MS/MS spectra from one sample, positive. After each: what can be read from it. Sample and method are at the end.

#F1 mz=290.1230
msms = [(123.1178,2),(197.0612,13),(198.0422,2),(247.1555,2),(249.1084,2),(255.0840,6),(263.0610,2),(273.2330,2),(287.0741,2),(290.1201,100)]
Ranked ion formulas (unconfirmed): C16H20NO2S+ (score 0.14, explains 41%). Losses from the precursor: H2O + NH3 to 255.0840. Fragments with one fitting formula: 123.1178 C9H15+. Retention 3.5 min.

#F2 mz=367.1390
msms = [(90.0575,9),(160.0433,100,"C6H10NO2S+ from *C1NC(C(=O)O)C(C)(C)S1"),(161.0431,8,"C10H9S+"),(203.0832,8,"C11H11N2O2+"),(208.0973,17,"C11H14NO3+ from *C(NC(=O)Cc1ccccc1)C(=O)OC"),(217.0650,27),(220.0443,11,"C11H10NO2S+"),(232.0661,12,"C9H14NO4S+ from *C(C(=O)OC)C1NC(C(=O)O)C(C)(C)S1"),(234.0584,8),(335.1064,31,"C16H19N2O4S+ (loss of CH4O)")]
[M+H]+ of C17H22N2O5S, probably COC(=O)C(NC(=O)Cc1ccccc1)C1NC(C(=O)O)C(C)(C)S1. Likely class: Carboxylic acids and derivatives. Confidence 0.71. Retention 3.6 min.
Possible structures for C17H22N2O5S [M+H]+ (probability): COC(=O)C(NC(=O)Cc1ccccc1)C1NC(C(=O)O)C(C)(C)S1, p=0.71; none of these, p=0.29

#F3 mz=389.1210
msms = [(147.0628,4),(161.0378,4),(182.0261,6),(210.0524,6,"C11H9NNaO2+"),(230.0743,6),(311.1366,100,"C16H20N2NaO3+ (loss of CH2O2S)"),(312.1354,20),(328.1152,4,"C16H19NNaO5+ (loss of CH3NS)"),(333.0721,5),(387.2509,4)]
Best ion formula, uncertain: C17H22N2NaO5S+. A better scan would help confirm this. Confidence 0.66. Retention 3.6 min.
Possible structures for C17H22N2O5S [M+Na]+ (probability): COC(=O)C(NC(=O)Cc1ccccc1)C1NC(C(=O)O)C(C)(C)S1, p=0.43; none of these, p=0.57

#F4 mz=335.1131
msms = [(114.0383,15,"C5H8NS+"),(160.0432,100,"C6H10NO2S+"),(161.0482,16),(176.0702,68,"C10H10NO2+"),(189.0677,12,"C10H9N2O2+"),(217.0637,28),(220.0433,14,"C11H10NO2S+"),(289.0978,19),(317.1788,9),(333.1335,8)]
Tentatively Penicillin G, CC1(C)SC2C(NC(=O)Cc3ccccc3)C(=O)N2C1C(=O)O or a related isomer (C16H18N2O4S, [M+H]+). Confidence 0.60. Retention 3.6 min.
Possible structures for C16H18N2O4S [M+H]+ (probability): Penicillin G, CC1(C)SC2C(NC(=O)Cc3ccccc3)C(=O)N2C1C(=O)O, p=0.11; none of these, p=0.89

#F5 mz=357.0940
msms = [(181.0748,9),(182.0261,69),(183.0239,4),(198.0543,100),(199.0566,13),(200.0598,4),(239.0811,5),(253.1367,5,"C16H17N2O+"),(285.1077,5),(313.0956,15)]
C16H18N2NaO4S+; most likely C16H18N2O4S as [M+Na]+. No structure assigned. Confidence 0.73. Retention 3.7 min.
Possible structures for C16H18N2O4S [M+Na]+ (probability): Penicillin G, CC1(C)SC2C(NC(=O)Cc3ccccc3)C(=O)N2C1C(=O)O, p=0.24; Cc1ccc(C(=O)NC2C(=O)N3C2SC(C)(C)C3C(=O)O)cc1, p=0.10; none of these, p=0.66

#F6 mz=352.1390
msms = [(91.0551,6,"C7H7+"),(114.0386,6,"C5H8NS+"),(160.0443,92,"C6H10NO2S+"),(161.0468,10),(162.0425,2),(176.0725,100,"C10H10NO2+"),(177.0727,6),(189.0708,4),(335.1062,44,"C16H19N2O4S+ (loss of NH3)"),(336.1121,8)]
[M+NH4]+ of C16H18N2O4S; probably Penicillin G, CC1(C)SC2C(NC(=O)Cc3ccccc3)C(=O)N2C1C(=O)O or a near isomer. Likely class: Peptidomimetics. Confidence 0.84. Retention 3.7 min.
Possible structures for C16H18N2O4S [M+NH4]+ (probability): Penicillin G, CC1(C)SC2C(NC(=O)Cc3ccccc3)C(=O)N2C1C(=O)O, p=0.84; none of these, p=0.16

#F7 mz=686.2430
msms = [(160.0442,78,"C6H10NO2S+"),(162.0408,3),(176.0712,63,"C10H10NO2+"),(177.0732,5),(178.0760,3),(335.1065,100),(336.1096,15),(337.1056,9),(352.1299,7),(357.0923,4)]
Tentatively Penicillin G, CC1(C)SC2C(NC(=O)Cc3ccccc3)C(=O)N2C1C(=O)O or a related isomer (C16H18N2O4S, [2M+NH4]+). This ion alone may not settle the call. Confidence 0.53. Retention 3.7 min.

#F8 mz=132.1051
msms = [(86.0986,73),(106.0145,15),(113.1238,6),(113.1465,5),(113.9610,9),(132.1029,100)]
Losses from the precursor: CH2O2 to 86.0986. Fragments with one fitting formula: 86.0986 C5H12N+. Often a marker: 86.0986 (leucine or isoleucine immonium); isomers are possible. Retention 3.8 min.

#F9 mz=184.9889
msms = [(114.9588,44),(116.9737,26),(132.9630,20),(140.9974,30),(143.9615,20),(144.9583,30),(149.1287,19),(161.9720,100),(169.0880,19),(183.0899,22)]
Reads as inorganic or metal-containing ion. A better scan would help confirm this. Confidence 0.76. Retention 4.0 min.

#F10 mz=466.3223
msms = [(211.1511,17,"C16H19+"),(319.2424,13,"C24H31+"),(337.2691,19),(338.2597,15),(412.2827,100),(413.2859,14),(430.2975,73,"C26H40NO4+ (loss of 2 H2O)"),(431.2988,19),(448.3010,26),(466.3168,16,"C26H44NO6+ (precursor)")]
Best ion formula, uncertain: C26H44NO6+. Likely class: Steroids and steroid derivatives. Confidence 0.89. Retention 4.2 min.
Possible structures for C26H43NO6 [M+H]+ (probability): glycohyocholic acid, CC(CCC(=O)NCC(=O)O)C1CCC2C3C(O)C(O)C4CC(O)CCC4(C)C3CCC12C, p=0.04; CC(CCC(=O)NCC(=O)O)C1CCC2C3(O)CCC4CC(O)CCC4(C)C3CC(O)C12C, p=0.03; CC(CCC(=O)NCC(=O)O)C1CCC2C3CC(O)C4C(O)CCCC4(C)C3CC(O)C12C, p=0.03; none of these, p=0.90

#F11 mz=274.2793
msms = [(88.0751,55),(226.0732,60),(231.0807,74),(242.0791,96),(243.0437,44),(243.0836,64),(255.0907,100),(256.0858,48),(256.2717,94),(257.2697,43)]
Best ion formula, uncertain: C16H36NO2+. A better scan would help confirm this. Retention 4.5 min.

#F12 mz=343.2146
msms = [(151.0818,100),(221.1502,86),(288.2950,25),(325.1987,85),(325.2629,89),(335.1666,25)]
Composition C16H32NaO6+; not identified further. This ion alone may not settle the call. Retention 4.6 min.

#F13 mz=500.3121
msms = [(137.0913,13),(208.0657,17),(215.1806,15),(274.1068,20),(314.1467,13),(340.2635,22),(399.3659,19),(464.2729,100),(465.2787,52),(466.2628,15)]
Best ion formula, uncertain: C26H46NO6S+. A better scan would help confirm this. Some main peaks are unassigned, so the spectrum may be mixed. Retention 4.7 min.

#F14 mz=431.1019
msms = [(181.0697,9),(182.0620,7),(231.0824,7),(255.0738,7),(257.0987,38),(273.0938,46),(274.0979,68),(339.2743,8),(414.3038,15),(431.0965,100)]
[M+H]+ of C25H18O5S; best candidate, uncertain: O=C1C=CC(=C(c2ccc(O)cc2)c2ccccc2S(=O)(=O)Oc2ccccc2)C=C1. A better scan would help confirm this. Confidence 0.56. Retention 4.7 min.
Possible structures for C25H18O5S [M+H]+ (probability): O=C1C=CC(=C(c2ccc(O)cc2)c2ccccc2S(=O)(=O)Oc2ccccc2)C=C1, p=0.56; none of these, p=0.44

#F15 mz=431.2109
msms = [(111.0472,9),(129.0558,9,"C6H9O3+"),(133.0665,100,"C9H9O+"),(134.0716,22),(212.1471,9),(225.1312,9),(243.9928,8),(263.1396,11),(279.1061,10),(297.1332,60,"C15H21O6+")]
C24H31O7+; most likely C24H30O7 as [M+H]+. No structure assigned. A better scan would help confirm this. Confidence 0.90. Retention 4.9 min.

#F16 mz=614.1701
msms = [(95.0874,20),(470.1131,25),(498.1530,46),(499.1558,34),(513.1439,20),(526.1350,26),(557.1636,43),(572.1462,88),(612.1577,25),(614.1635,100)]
Fragments with one fitting formula: 95.0874 C7H11+. Retention 5.2 min.

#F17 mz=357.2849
msms = [(133.1024,29,"C10H13+"),(135.1186,28,"C10H15+"),(163.1493,29,"C12H19+"),(189.1651,43,"C14H21+"),(203.1834,27),(221.1569,29,"C14H21O2+"),(229.1869,28),(235.1743,36),(275.1997,39,"C18H27O2+ (loss of C6H10)"),(339.2668,100,"C24H35O+ (loss of H2O)")]
Best ion formula, uncertain: C24H37O2+. Confidence 0.54. Retention 5.3 min.

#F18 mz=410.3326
msms = [(142.9436,13),(154.0478,13),(210.1566,15),(223.0359,12),(247.1727,16),(339.2447,13),(339.2690,14,"C24H35O+ (loss of H9NO3)"),(357.2773,100,"C24H37O2+ (loss of 2 H2O + NH3)"),(357.3148,21),(358.2794,19)]
Best ion formula, uncertain: C24H44NO4+. Likely class: Steroids and steroid derivatives. Confidence 0.67. Retention 5.3 min.

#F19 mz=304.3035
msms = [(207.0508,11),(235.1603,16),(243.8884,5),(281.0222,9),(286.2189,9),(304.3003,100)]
Best ion formula, uncertain: C21H38N+. A better scan would help confirm this. Retention 5.4 min.

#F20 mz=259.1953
msms = [(101.0620,13,"C5H9O2+"),(111.0461,16,"C6H7O2+"),(113.1352,4),(129.0558,100,"C6H9O3+"),(130.0586,4),(131.0606,2),(147.0666,52,"C6H11O4+"),(148.0692,4),(241.1789,4),(259.1924,2,"C14H27O4+ (precursor)")]
C14H27O4+; most likely C14H26O4 as [M+H]+. No structure assigned. A better scan would help confirm this. Confidence 0.76. Retention 5.4 min.

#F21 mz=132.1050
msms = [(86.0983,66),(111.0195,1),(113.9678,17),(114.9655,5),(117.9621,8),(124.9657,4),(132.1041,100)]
Losses from the precursor: CH2O2 to 86.0983. Fragments with one fitting formula: 86.0983 C5H12N+. Often a marker: 86.0983 (leucine or isoleucine immonium); isomers are possible. Retention 5.5 min.

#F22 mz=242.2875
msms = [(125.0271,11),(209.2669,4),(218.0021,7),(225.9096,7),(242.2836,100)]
Best ion formula, uncertain: C16H36N+. Retention 5.6 min.

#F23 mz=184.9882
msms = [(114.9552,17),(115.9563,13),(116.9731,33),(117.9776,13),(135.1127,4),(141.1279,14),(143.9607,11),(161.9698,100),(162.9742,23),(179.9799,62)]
Reads as inorganic or metal-containing ion. A better scan would help confirm this. Confidence 0.66. Retention 5.7 min.

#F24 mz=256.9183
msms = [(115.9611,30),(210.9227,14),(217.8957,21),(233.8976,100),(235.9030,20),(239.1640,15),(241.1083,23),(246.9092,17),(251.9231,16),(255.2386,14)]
Reads as inorganic or metal-containing ion. A better scan would help confirm this. Confidence 0.73. Retention 5.7 min.

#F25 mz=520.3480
msms = [(104.1084,30,"C5H14NO+"),(124.9995,3),(167.0711,2),(184.0751,100),(185.0790,9),(258.1098,4),(337.2726,3),(426.7867,2),(502.3332,10,"C26H49NO6P+ (loss of H2O)"),(503.3391,4)]
C26H51NO7P+; most likely C26H50NO7P as [M+H]+. No structure assigned. Likely class: Glycerophospholipids. Confidence 0.98. Retention 5.8 min.

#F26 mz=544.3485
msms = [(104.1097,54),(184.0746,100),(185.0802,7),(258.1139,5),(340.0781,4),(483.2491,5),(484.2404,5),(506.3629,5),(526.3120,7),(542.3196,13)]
C28H51NO7P+; most likely C28H50NO7P as [M+H]+. No structure assigned. A better scan would help confirm this. Confidence 0.77. Retention 5.8 min.

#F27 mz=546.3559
msms = [(184.0734,100,"C5H15NO4P+"),(185.0758,5),(203.1834,2),(457.0530,2),(497.3230,2),(528.3656,2),(529.3514,2),(544.3335,5),(544.4482,2),(546.3532,47,"C28H53NO7P+ (precursor)")]
C28H53NO7P+; most likely C28H52NO7P as [M+H]+. No structure assigned. Likely class: Glycerophospholipids. A better scan would help confirm this. Confidence 0.70. Retention 5.9 min.

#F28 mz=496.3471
msms = [(125.0010,1),(184.0739,100,"C5H15NO4P+"),(185.0766,6),(478.3258,3)]
Best ion formula, uncertain: C24H51NO7P+. A better scan would help confirm this. Confidence 0.89. Retention 5.9 min.

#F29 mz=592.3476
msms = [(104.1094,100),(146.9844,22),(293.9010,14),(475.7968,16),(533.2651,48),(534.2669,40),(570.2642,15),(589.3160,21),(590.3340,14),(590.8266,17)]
Composition C30H52NNaO7P+; not identified further. This ion alone may not settle the call. Retention 5.9 min.

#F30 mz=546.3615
msms = [(180.9897,6,"C4H6O6P+"),(184.0726,100,"C5H15NO4P+"),(296.0600,7),(360.1699,7),(452.4885,7),(500.4032,7),(517.4604,7),(544.2672,7),(544.3286,11),(544.3680,8)]
Best ion formula, uncertain: C28H53NO7P+. Confidence 0.59. Retention 5.9 min.

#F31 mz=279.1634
msms = [(117.0909,5,"C6H13O2+"),(149.0242,100,"C8H5O3+"),(150.0295,19),(159.0858,5),(167.0370,10),(205.0894,11),(240.0913,5),(243.8860,5),(252.0945,5),(279.1607,6,"C16H23O4+ (precursor)")]
Tentatively Dibutyl phthalate, CCCCOC(=O)c1ccccc1C(=O)OCCCC or a related isomer (C16H22O4, [M+H]+). Likely class: Benzene and substituted derivatives. A better scan would help confirm this. Confidence 0.61. Retention 6.1 min.
Possible structures for C16H22O4 [M+H]+ (probability): Dibutyl phthalate, CCCCOC(=O)c1ccccc1C(=O)OCCCC, p=0.44; Butyl isobutyl phthalate, CCCCOC(=O)c1ccccc1C(=O)OCC(C)C, p=0.12; Diisobutyl phthalate, CC(C)COC(=O)c1ccccc1C(=O)OCC(C)C, p=0.05; Octyl hydrogen phthalate, CCCCCCCCOC(=O)c1ccccc1C(=O)O, p=0.03; none of these, p=0.36

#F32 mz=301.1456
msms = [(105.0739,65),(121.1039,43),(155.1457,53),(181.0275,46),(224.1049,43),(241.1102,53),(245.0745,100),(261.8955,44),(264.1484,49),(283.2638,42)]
Best ion formula, uncertain: C16H22NaO4+. This ion alone may not settle the call. Retention 6.1 min.

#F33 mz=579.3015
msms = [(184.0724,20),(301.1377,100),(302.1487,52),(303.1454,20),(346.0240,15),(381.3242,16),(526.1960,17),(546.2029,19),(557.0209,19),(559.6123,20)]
Best ion formula, uncertain: C32H44NaO8+. A better scan would help confirm this. Some main peaks are unassigned, so the spectrum may be mixed. Retention 6.1 min.

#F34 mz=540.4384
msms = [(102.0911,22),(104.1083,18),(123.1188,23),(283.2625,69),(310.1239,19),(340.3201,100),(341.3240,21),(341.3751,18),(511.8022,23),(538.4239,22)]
Fragments with one fitting formula: 123.1188 C9H15+, 104.1083 C5H14NO+. Often a marker: 104.1083 (choline); isomers are possible. Retention 6.2 min.

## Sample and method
Species: Homo sapiens
Acquired on: maXis
Preparation in this study: Extraction followed a lab SOP for saliva extraction; LC-MS/MS on a maXis instrument.
Study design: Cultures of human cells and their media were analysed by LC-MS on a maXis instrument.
Method: maXis
Material: cell culture
Project: Human cell cultures
